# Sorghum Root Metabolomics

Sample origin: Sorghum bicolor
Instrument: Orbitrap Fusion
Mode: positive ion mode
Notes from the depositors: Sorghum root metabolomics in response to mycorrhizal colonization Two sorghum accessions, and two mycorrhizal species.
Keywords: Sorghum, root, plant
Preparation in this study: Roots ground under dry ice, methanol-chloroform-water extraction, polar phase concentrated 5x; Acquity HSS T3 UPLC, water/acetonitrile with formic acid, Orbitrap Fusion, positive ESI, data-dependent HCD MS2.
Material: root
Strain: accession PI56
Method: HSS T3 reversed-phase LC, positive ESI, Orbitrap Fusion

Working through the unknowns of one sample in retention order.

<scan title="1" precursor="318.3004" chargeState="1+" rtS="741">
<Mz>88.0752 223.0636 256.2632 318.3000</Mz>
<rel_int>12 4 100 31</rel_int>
<label>"C4H10NO+" "" "C16H34NO+ (C2H6O2 lost)" "precursor"</label>
</scan>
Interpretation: C18H40NO3+; most likely C18H39NO3 as [M+H]+. No structure assigned.

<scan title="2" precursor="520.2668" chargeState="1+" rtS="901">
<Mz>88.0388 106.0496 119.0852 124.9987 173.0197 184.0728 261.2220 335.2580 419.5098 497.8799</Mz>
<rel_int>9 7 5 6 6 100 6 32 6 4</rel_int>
<label>"C3H6NO2+" "C3H8NO3+" "C9H11+" "C2H6O4P+" "C3H10O6P+" "C5H15NO4P+" "" "" "" ""</label>
</scan>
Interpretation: Probably LPS 18:3, C24H42NO9P, as [M+H]+.

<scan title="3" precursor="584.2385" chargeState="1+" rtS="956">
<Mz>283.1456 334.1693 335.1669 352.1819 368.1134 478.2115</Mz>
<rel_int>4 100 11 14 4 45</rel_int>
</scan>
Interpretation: Ion formula probably C26H44KNO9P+. This ion alone may not settle the call.
